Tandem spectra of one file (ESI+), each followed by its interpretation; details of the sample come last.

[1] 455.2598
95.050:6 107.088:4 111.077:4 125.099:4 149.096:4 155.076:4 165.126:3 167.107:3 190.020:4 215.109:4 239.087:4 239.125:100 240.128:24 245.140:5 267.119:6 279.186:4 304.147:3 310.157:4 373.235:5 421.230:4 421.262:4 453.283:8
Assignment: Composition C22H40NaO8+; not identified further. This scan alone may not settle the call. RT 259 s.
Peaks: 95.050 C6H7O+ | 239.087 C10H16NaO5+ | 239.125 C11H20NaO4+ | 267.119 C12H20NaO5+

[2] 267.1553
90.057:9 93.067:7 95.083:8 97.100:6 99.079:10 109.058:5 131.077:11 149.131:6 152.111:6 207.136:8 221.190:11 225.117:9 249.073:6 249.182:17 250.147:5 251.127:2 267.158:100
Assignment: Best ion formula, uncertain: C13H24NaO4+. This scan alone may not settle the call. RT 256 s.

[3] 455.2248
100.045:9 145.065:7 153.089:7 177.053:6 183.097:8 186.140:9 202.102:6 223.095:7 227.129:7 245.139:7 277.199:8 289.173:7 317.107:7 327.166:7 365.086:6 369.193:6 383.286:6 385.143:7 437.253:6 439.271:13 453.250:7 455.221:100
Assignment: Best ion formula, uncertain: C21H36NaO9+. This ion alone may not settle the call. RT 260 s.

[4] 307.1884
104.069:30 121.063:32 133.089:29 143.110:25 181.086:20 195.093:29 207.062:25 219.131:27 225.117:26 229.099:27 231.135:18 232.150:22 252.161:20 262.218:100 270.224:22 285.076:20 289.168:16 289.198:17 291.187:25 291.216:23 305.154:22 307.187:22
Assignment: Best ion formula, uncertain: C16H28NaO4+. This ion alone may not settle the call. Some main peaks are unassigned, so the spectrum may be mixed. RT 268 s.

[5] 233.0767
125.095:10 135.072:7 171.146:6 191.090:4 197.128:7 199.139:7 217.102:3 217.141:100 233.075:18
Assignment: Best ion formula, uncertain: C11H14NaO4+. This scan alone may not settle the call. Some main peaks are unassigned, so the spectrum may be mixed. RT 256 s.

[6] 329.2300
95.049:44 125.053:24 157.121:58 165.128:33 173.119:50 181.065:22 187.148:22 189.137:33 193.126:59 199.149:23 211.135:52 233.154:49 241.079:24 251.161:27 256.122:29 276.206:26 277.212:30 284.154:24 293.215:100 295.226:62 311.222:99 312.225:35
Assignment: Composition C18H33O5+; not identified further. This scan alone may not settle the call. Some main peaks are unassigned, so the spectrum may be mixed. RT 268 s.

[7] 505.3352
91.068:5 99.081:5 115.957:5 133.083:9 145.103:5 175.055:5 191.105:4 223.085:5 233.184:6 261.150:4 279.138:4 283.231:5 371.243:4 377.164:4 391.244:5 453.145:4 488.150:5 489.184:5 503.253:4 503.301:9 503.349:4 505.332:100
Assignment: Best ion formula, uncertain: C24H50NaO9+. This ion alone may not settle the call. RT 265 s.

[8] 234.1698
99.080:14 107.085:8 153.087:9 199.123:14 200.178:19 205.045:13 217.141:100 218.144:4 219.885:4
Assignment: Composition C11H24NO4+; not identified further. This scan alone may not settle the call. RT 259 s.

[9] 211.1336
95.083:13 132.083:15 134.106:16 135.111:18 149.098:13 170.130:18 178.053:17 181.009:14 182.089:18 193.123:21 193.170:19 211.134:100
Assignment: Composition C12H19O3+; not identified further. This scan alone may not settle the call. RT 267 s.

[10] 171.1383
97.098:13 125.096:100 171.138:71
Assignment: C10H19O2+; most likely C10H18O2 as [M+H]+. No structure assigned. RT 259 s.
Peaks: 125.096 C8H13O+ (loss of C2H6O) | 171.138 C10H19O2+ precursor

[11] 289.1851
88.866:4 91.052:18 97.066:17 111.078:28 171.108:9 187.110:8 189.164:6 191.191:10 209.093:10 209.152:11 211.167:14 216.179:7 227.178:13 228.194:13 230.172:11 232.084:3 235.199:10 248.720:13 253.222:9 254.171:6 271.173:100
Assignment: Best ion formula, uncertain: C15H29O3S+. This scan alone may not settle the call. RT 269 s.

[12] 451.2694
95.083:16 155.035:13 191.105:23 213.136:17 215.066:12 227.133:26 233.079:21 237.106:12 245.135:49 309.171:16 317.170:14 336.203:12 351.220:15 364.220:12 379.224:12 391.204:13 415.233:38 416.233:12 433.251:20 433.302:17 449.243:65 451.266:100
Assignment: Best ion formula, uncertain: C21H40NO9+. The selected precursor is its M+1 isotope peak. RT 258 s.

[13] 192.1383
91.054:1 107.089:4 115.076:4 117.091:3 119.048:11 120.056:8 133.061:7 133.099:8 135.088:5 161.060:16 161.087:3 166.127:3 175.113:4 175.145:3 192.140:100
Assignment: Composition C12H18NO+; not identified further. RT 254 s.

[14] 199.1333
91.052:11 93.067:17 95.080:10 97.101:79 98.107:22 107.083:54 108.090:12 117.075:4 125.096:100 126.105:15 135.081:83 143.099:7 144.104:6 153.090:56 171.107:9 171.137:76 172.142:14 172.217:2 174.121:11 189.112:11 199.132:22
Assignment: C11H19O3+; most likely C11H18O3 as [M+H]+. No structure assigned. This scan alone may not settle the call. RT 258 s.
Peaks: 97.101 C7H13+ | 125.096 C8H13O+ (loss of C3H6O2) | 135.081 C9H11O+ (loss of C2H8O2) | 153.090 C9H13O2+ (loss of C2H6O) | 171.137 C10H19O2+ (loss of CO) | 199.132 C11H19O3+ precursor

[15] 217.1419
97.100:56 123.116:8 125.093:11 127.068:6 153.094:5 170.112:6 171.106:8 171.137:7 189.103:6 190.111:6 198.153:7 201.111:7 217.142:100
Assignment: Best ion formula, uncertain: C11H21O4+. RT 256 s.
Peaks: 97.100 C7H13+ | 123.116 C9H15+ (loss of C2H6O4) | 171.137 C10H19O2+ (loss of CH2O2) | 201.111 C10H17O4+ (loss of CH4) | 217.142 C11H21O4+ precursor

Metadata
Organism or sample type: Homo sapiens
Mass spectrometer: maXis
Preparation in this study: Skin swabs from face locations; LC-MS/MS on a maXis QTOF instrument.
Sample metadata: treatment: Colgate facial cleanser; time: day 14, 24 hours after use; material: facial skin swab
Data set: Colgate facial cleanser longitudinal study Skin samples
Keywords: Facial cleanser, skin, temporal
Accession: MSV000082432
